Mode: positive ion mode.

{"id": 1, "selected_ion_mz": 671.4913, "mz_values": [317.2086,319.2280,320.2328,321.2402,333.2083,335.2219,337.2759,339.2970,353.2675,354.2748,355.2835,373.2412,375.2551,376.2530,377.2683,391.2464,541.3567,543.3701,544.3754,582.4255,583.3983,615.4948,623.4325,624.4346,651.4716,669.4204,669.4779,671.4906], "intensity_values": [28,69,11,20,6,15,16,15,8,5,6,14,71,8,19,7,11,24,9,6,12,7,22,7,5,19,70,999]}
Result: Candidate ion formulas, none certain: C41H67O7+, score 0.28. Elutes at 609 s.

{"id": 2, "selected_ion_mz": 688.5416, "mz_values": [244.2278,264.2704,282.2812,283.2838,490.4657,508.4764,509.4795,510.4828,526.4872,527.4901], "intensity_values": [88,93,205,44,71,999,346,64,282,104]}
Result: A weak lead: HexCer 32:1;O3, C38H73NO9, [M+H]+. (p = 0.55). Elutes at 575 s.
Annotated peaks: 244.2278 C14H30NO2+ | 264.2704 C18H34N+ | 282.2812 C18H36NO+ | 490.4657 C32H60NO2+ | 508.4764 C32H62NO3+ | 526.4872 C32H64NO4+

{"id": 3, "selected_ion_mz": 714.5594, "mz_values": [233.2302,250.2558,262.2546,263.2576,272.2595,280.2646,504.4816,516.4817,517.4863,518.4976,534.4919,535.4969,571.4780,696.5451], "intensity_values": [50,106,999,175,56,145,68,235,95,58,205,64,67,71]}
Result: Ion formula probably C40H76NO9+. This scan alone may not settle the call. (p = 0.64). Elutes at 597 s.
Annotated peaks: 262.2546 C18H32N+ | 272.2595 C16H34NO2+ | 280.2646 C18H34NO+ | 504.4816 C33H62NO2+ | 516.4817 C34H62NO2+ | 518.4976 C34H64NO2+ | 534.4919 C34H64NO3+ | 696.5451 C40H74NO8+ (loss of H2O)

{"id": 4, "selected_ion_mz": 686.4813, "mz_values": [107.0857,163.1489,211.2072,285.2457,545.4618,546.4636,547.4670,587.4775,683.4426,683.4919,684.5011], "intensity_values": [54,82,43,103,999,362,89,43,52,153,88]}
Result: The ion is C37H69NO8P+. Elutes at 602 s.

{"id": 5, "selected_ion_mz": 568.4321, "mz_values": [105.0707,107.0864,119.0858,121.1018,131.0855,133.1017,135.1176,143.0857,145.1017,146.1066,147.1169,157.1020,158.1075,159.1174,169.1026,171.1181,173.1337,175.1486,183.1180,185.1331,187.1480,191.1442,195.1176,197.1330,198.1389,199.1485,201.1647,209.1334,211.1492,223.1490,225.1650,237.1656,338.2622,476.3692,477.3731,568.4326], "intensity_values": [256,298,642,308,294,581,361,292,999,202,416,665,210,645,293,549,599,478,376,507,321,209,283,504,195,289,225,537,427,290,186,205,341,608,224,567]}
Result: Low-mass fragments fit 135.1176 C10H15+, 121.1018 C9H13+, 119.0858 C9H11+, 107.0864 C8H11+. Candidate ion formulas, none certain: C31H58N3O6+, score 0.14; C36H58NO4+, score 0.10. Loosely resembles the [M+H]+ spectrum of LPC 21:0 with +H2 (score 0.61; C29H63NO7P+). Elutes at 581 s.

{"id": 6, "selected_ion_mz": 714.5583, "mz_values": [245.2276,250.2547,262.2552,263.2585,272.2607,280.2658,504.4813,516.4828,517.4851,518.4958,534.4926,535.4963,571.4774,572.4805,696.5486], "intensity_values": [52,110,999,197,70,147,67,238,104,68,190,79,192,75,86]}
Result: A weak lead: HexCer 34:2;O3, C40H75NO9, [M+H]+. (p = 0.53). Elutes at 599 s.
Annotated peaks: 245.2276 C18H29+ | 250.2547 C17H32N+ | 262.2552 C18H32N+ | 272.2607 C16H34NO2+ | 280.2658 C18H34NO+ | 504.4813 C33H62NO2+ | 516.4828 C34H62NO2+ | 518.4958 C34H64NO2+ | 534.4926 C34H64NO3+

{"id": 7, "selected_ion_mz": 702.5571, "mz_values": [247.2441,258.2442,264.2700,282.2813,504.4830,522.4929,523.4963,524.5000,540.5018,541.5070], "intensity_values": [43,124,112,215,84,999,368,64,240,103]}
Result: Ion formula probably C39H76NO9+. (p = 0.87). Elutes at 594 s.
Annotated peaks: 247.2441 C18H31+ | 258.2442 C15H32NO2+ | 264.2700 C18H34N+ | 282.2813 C18H36NO+ | 522.4929 C33H64NO3+ | 540.5018 C33H66NO4+

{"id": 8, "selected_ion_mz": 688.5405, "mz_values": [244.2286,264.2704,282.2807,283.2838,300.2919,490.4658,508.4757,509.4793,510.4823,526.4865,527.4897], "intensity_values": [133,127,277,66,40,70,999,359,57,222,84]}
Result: A weak lead: HexCer 32:1;O3, C38H73NO9, [M+H]+. (p = 0.55). Elutes at 578 s.
Annotated peaks: 244.2286 C14H30NO2+ | 264.2704 C18H34N+ | 282.2807 C18H36NO+ | 300.2919 C18H38NO2+ | 490.4658 C32H60NO2+ | 508.4757 C32H62NO3+ | 526.4865 C32H64NO4+

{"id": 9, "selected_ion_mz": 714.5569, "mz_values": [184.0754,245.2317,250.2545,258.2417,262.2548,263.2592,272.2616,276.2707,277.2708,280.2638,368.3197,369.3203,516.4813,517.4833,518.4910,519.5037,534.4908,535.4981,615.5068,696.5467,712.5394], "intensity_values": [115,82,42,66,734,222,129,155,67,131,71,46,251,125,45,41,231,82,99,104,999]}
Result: Ion formula probably C40H76NO9+. Likely class: Sphingolipids. (p = 0.76). Elutes at 595 s.
Annotated peaks: 184.0754 C12H10NO+ | 250.2545 C17H32N+ | 258.2417 C15H32NO2+ | 262.2548 C18H32N+ | 276.2707 C19H34N+ | 280.2638 C18H34NO+ | 368.3197 C22H42NO3+ | 516.4813 C34H62NO2+ | 518.4910 C34H64NO2+ | 534.4908 C34H64NO3+ | 696.5467 C40H74NO8+ (loss of H2O)

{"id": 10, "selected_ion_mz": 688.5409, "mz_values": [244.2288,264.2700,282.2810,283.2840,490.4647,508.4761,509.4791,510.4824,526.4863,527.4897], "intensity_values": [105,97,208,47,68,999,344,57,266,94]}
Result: A weak lead: HexCer 32:1;O3, C38H73NO9, [M+H]+. (p = 0.55). Elutes at 577 s.
Annotated peaks: 244.2288 C14H30NO2+ | 264.2700 C18H34N+ | 282.2810 C18H36NO+ | 490.4647 C32H60NO2+ | 508.4761 C32H62NO3+ | 526.4863 C32H64NO4+

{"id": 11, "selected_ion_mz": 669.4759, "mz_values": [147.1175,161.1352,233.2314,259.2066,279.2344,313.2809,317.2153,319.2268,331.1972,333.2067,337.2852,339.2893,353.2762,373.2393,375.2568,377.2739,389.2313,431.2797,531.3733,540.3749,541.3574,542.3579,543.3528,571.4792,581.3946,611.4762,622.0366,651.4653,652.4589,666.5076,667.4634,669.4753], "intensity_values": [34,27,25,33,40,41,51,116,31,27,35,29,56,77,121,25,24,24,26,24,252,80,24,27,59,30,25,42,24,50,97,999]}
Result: Mass differences fit H2O to 651.4653. Candidate ion formulas, none certain: C42H61N4O3+, score 0.09. Elutes at 606 s.

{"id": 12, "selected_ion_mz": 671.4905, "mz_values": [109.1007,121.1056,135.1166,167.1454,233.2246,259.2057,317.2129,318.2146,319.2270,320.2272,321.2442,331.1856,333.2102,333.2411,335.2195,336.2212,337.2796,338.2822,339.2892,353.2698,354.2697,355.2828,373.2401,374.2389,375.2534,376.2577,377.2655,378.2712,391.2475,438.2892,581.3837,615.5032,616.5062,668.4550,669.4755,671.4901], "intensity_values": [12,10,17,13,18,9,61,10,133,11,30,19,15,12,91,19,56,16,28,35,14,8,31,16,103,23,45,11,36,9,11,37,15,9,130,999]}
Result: No confident match or formula. Elutes at 612 s.

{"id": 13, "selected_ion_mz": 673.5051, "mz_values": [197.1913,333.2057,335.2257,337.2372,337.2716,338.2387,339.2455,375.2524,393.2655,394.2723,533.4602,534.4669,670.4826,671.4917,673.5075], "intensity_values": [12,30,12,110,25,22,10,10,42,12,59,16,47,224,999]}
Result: Ion formula probably C39H70NaO7+. Elutes at 601 s.

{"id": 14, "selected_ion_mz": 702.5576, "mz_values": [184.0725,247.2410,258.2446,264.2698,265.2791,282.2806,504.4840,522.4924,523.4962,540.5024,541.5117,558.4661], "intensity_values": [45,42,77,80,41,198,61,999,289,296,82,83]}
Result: Ion formula probably C39H76NO9+. (p = 0.87). Elutes at 592 s.
Annotated peaks: 247.2410 C18H31+ | 258.2446 C15H32NO2+ | 264.2698 C18H34N+ | 282.2806 C18H36NO+ | 522.4924 C33H64NO3+ | 540.5024 C33H66NO4+ | 558.4661 C32H64NO6+

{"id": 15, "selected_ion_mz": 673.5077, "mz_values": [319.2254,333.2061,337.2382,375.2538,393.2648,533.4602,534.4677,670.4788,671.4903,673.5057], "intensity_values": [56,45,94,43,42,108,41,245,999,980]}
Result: Ion formula probably C39H70NaO7+. This scan alone may not settle the call. Elutes at 603 s.

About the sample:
Source given for the study: food fermentation metagenome
Instrument: maXis
Preparation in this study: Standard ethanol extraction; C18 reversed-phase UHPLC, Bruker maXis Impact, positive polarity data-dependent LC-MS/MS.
Material: Tempeh_fermented_soybean_product
Food description: raw lentil tempeh
Extract: ethanol
Method: maXis Impact, C18 RP-UHPLC, positive mode LC-MS/MS
Study: GFOP - Food - Plate4 fermented
